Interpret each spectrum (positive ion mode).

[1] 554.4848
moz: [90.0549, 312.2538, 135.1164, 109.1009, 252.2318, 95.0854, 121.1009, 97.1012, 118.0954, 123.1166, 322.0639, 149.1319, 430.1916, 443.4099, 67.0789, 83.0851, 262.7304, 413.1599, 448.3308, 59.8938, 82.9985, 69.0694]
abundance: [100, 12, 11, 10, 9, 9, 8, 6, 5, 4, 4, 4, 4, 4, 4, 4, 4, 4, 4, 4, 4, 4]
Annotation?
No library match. No formula scored well. Small ions: 121.1009 C9H13+, 109.1009 C8H13+, 97.1012 C7H13+, 95.0854 C7H11+, 90.0549 C3H8NO2+. Elutes at 24.2 min.

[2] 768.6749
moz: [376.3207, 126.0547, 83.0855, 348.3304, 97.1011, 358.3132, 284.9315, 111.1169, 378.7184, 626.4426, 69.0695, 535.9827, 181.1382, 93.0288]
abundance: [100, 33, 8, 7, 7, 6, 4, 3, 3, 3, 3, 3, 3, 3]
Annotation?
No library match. No formula scored well. Small ions: 126.0547 C6H8NO2+, 97.1011 C7H13+, 83.0855 C6H11+. Elutes at 24.2 min.

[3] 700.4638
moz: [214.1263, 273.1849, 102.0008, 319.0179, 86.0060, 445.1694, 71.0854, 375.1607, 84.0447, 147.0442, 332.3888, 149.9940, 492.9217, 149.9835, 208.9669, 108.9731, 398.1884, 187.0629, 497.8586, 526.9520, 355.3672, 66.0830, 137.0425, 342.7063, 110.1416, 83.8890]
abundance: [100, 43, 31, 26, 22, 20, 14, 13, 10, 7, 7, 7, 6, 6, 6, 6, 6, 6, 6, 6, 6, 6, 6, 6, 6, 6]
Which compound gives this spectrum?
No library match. No formula scored well. Small ions: 84.0447 C4H6NO+, 71.0854 C5H11+. Elutes at 24.5 min.

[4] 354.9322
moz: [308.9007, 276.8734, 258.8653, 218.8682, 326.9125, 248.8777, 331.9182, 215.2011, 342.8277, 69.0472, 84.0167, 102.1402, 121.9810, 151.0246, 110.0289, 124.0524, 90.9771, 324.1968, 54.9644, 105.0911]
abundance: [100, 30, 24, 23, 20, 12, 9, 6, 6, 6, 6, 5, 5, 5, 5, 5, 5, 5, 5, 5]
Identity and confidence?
Reads as inorganic or metal-containing ion. Estimated probability 0.80. Elutes at 24.9 min.

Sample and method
Source given for the study: environmental samples
Mass spectrometer: Q Exactive
Preparation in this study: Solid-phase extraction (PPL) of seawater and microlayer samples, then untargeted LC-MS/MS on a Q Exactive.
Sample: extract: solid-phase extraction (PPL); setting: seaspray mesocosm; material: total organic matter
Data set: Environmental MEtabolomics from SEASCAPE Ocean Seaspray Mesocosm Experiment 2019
